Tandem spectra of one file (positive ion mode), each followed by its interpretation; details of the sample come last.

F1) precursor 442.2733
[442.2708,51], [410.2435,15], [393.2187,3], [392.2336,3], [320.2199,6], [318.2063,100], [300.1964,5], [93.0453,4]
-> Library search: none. Tentative formulas, best first: C25H36N3O4+ (91% of fragment height). If right, neutral C25H35N3O4, [M+H]+. Under C25H36N3O4+: peaks explained: 410.2435 C24H32N3O3+, 318.2063 C19H28NO3+, 300.1964 C19H26NO2+. tR 58.0 min.

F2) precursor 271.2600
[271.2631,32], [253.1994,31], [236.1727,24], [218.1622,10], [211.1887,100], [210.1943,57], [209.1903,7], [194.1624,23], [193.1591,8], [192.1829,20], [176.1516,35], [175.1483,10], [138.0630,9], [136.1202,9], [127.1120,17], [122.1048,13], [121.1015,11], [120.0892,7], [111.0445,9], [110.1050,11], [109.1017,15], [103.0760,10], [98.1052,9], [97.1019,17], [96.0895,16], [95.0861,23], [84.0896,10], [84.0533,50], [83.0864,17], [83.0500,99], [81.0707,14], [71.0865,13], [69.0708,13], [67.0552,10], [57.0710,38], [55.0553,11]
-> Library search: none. Formula: undetermined. Low-mass fragments fit 71.0865 C5H11+, 69.0708 C5H9+, 67.0552 C5H7+, 57.0710 C4H9+, 55.0553 C4H7+. tR 58.6 min.

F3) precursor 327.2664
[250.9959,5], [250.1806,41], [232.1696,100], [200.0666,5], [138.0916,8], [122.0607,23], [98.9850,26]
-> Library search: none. Tentative formulas, best first: C18H35N2O3+ (72% of fragment height). If right, neutral C18H34N2O3, [M+H]+. Under C18H35N2O3+: main product ions: 250.1806 C15H24NO2+, 232.1696 C15H22NO+, 138.0916 C8H12NO+, 122.0607 C7H8NO+. tR 58.4 min.

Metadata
Organism: Streptomyces coelicolor
MS platform: Diones UltiMate 3000
Study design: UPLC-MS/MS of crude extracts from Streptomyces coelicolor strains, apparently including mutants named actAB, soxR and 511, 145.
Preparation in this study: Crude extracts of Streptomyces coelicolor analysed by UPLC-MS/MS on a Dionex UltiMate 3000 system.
Data set: Streptomyces data August 2019
Tags: Streptomyces
